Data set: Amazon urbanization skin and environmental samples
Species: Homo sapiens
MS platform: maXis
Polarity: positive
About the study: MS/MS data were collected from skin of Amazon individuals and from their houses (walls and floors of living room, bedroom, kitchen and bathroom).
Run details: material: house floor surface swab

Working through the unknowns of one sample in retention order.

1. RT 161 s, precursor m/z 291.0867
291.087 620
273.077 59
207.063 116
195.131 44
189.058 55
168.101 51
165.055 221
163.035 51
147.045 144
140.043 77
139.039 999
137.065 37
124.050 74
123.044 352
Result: Tentatively epicatechin, Oc1cc(O)c2c(c1)OC(c1ccc(O)c(O)c1)C(O)C2 (C15H14O6, [M+H]+). Likely class: Flavonoids. Estimated probability 0.54.
Ranked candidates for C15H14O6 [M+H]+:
  epicatechin, Oc1cc(O)c2c(c1)OC(c1ccc(O)c(O)c1)C(O)C2, p=0.54
  not listed, p=0.46
Peak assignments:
  123.044: C7H7O2+ (C8H8O4 lost)
  139.039: C7H7O3+ (C8H8O3 lost)
  147.045: C9H7O2+ (C6H8O4 lost)
  165.055: C9H9O3+ (C6H6O3 lost)
  273.077: C15H13O5+ (H2O lost)
  291.087: C15H15O6+ precursor

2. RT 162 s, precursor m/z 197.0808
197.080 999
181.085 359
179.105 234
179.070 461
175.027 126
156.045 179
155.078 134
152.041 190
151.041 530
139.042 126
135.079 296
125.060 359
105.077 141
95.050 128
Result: C10H13O4+; most likely C10H12O4 as [M+H]+. No structure assigned.

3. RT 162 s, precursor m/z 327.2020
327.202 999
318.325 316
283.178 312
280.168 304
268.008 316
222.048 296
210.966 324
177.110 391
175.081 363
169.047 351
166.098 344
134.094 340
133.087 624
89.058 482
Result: Ion formula probably C14H31O8+. Much of the strong signal is not assigned to this ion.

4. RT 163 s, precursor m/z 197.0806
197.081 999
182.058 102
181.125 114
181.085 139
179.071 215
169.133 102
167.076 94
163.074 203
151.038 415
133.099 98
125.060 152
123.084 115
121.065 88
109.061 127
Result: The ion is C10H13O4+.

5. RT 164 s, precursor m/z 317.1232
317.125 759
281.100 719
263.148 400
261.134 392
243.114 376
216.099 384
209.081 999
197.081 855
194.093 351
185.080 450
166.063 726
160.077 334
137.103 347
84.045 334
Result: The ion is C14H21O8+. This scan alone may not settle the call.

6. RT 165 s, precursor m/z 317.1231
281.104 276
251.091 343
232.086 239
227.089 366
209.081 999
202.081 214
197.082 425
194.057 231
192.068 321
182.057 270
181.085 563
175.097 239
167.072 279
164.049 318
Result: Ion formula probably C14H21O8+.

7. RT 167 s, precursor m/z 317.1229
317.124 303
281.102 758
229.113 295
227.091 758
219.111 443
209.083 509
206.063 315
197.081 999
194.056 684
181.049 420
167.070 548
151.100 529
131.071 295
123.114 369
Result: The ion is C14H21O8+. This scan alone may not settle the call. Much of the strong signal is not assigned to this ion.

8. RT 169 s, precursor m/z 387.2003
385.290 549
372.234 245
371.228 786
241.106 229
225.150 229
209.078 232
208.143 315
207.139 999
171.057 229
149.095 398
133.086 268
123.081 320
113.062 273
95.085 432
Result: Fragments with one fitting formula: 123.081 C8H11O+, 95.085 C7H11+. Formula: undetermined. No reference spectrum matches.

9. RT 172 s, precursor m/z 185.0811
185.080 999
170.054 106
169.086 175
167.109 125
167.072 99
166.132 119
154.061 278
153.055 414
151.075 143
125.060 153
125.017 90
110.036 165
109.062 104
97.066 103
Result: The ion is C9H13O4+.

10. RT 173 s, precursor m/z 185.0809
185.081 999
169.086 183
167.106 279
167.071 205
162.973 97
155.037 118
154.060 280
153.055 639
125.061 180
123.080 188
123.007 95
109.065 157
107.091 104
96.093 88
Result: The ion is C9H13O4+.

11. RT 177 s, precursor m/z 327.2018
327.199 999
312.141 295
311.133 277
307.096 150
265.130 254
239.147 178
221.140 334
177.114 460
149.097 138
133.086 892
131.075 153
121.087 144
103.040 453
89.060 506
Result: Tentatively heptaethylene glycol, OCCOCCOCCOCCOCCOCCOCCO (C14H30O8, [M+H]+).

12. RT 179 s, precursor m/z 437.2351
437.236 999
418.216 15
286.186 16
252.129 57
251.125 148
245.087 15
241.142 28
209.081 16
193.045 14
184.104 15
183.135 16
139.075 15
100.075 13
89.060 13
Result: The ion is C18H38NaO10+. This ion alone may not settle the call.

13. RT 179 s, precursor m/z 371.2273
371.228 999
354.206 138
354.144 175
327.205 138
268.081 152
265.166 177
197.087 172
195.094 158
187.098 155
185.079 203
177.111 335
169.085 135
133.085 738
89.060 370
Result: The ion is C16H35O9+.

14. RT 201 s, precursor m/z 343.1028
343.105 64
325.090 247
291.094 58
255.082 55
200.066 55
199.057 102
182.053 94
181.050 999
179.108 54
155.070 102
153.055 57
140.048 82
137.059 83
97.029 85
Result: C15H19O9+; most likely C15H18O9 as [M+H]+. No structure assigned. Estimated probability 0.73.
Peak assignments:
  97.029: C5H5O2+
  137.059: C8H9O2+
  153.055: C8H9O3+ (C7H10O6 lost)
  155.070: C8H11O3+ (C7H8O6 lost)
  181.050: C9H9O4+ (C6H10O5 lost)
  325.090: C15H17O8+ (H2O lost)
  343.105: C15H19O9+ precursor

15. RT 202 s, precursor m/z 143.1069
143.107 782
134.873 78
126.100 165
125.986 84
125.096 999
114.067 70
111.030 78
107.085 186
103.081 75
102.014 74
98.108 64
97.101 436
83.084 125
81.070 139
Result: C8H15O2+; most likely C8H14O2 as [M+H]+. No structure assigned. Estimated probability 0.78.
Ranked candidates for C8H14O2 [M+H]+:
  CCCC1CCCC(=O)O1, p=0.32
  gamma-Octanolactone, CCCCC1CCC(=O)O1, p=0.05
  not listed, p=0.63
Peak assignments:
  81.070: C6H9+ (C2H6O2 lost)
  83.084: C6H11+ (C2H4O2 lost)
  97.101: C7H13+ (CH2O2 lost)
  107.085: C8H11+ (2 H2O lost)
  125.096: C8H13O+ (H2O lost)
  143.107: C8H15O2+ precursor
